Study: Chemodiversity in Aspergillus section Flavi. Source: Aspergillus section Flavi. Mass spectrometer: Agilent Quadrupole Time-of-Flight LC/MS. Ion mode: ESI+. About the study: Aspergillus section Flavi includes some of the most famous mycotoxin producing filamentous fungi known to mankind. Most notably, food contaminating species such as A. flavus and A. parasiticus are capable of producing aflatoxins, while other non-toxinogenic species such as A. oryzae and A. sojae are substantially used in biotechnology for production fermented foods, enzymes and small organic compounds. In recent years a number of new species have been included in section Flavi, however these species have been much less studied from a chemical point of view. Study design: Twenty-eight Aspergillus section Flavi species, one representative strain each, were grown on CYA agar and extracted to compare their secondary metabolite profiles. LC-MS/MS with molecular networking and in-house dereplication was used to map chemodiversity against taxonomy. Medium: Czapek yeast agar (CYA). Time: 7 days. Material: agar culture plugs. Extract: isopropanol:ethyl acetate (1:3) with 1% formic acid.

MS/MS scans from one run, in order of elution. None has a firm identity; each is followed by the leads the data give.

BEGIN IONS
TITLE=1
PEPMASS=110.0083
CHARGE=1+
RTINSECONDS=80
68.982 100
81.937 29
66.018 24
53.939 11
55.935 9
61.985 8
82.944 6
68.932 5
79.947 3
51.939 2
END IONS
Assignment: Reads as inorganic or metal-containing ion.

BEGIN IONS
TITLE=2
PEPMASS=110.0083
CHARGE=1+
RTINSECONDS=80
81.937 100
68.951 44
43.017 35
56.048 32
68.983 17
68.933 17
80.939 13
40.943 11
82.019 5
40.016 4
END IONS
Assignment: Reads as inorganic or metal-containing ion.

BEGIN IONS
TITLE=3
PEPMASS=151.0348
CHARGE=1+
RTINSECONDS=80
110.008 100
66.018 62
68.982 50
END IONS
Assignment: Tentative composition C3H7N2O5+. Another ion of the same compound would help confirm this.
Assigned peaks: 110.008 CH4NO5+

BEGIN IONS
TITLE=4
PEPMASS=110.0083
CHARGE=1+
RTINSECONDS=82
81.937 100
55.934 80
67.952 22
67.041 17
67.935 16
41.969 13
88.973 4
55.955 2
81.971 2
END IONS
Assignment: Reads as inorganic or metal-containing ion. This scan alone may not settle the call.

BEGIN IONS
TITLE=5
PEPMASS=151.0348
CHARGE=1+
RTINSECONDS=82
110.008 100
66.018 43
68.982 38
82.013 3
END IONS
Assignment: Tentative composition C3H7N2O5+. Another ion of the same compound would help confirm this.
Assigned peaks: 110.008 CH4NO5+

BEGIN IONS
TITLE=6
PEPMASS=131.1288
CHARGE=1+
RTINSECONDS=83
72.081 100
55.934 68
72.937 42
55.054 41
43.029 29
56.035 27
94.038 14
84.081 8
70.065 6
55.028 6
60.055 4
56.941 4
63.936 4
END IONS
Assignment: Tentatively Agmatine, N=C(N)NCCCCN or a related isomer (C5H14N4, [M+H]+). Class: Organonitrogen compounds.
Chance of each structure for C5H14N4 [M+H]+: Agmatine, N=C(N)NCCCCN 47%; other 53%
Assigned peaks: 55.028 C2H3N2+; 70.065 C4H8N+; 72.081 C4H10N+

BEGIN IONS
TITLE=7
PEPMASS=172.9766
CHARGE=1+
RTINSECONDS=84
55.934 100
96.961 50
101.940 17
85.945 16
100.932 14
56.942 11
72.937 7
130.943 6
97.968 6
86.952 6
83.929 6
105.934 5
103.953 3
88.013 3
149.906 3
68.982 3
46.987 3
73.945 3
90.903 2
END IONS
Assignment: Reads as inorganic or metal-containing ion.

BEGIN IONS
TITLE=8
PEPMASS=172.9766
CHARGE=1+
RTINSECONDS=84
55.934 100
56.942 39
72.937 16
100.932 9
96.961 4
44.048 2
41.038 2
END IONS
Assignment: Reads as inorganic or metal-containing ion.

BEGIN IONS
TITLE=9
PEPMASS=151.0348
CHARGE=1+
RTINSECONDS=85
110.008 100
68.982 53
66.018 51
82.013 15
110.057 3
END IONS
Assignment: Tentative composition C3H7N2O5+. Another ion of the same compound would help confirm this.
Assigned peaks: 110.008 CH4NO5+

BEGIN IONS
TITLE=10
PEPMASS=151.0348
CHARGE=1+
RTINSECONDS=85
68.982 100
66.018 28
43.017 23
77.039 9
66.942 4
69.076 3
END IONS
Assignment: Tentative composition C3H7N2O5+. Another ion of the same compound would help confirm this. Some main peaks are unassigned, so the spectrum may be mixed.

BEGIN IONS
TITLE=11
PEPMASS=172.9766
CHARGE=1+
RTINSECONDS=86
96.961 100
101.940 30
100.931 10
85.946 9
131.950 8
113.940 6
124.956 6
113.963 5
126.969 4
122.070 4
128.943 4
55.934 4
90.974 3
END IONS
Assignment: Reads as inorganic or metal-containing ion.

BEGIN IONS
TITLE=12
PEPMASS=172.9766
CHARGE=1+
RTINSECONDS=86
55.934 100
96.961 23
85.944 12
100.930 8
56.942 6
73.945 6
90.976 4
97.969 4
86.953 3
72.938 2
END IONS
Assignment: Reads as inorganic or metal-containing ion.

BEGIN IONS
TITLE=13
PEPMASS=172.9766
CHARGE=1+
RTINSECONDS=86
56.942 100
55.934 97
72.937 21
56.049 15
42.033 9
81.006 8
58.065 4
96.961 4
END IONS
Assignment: Reads as inorganic or metal-containing ion.

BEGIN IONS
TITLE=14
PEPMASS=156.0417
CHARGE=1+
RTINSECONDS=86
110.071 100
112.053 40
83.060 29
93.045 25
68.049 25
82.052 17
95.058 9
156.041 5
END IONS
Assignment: The ion is C3H11NO4P+. This scan alone may not settle the call. Some main peaks are unassigned, so the spectrum may be mixed.

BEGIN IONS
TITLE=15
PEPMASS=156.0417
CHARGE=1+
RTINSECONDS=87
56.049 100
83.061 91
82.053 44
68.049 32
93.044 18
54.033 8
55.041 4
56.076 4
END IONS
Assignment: The ion is C3H11NO4P+. This scan alone may not settle the call. Some main peaks are unassigned, so the spectrum may be mixed.
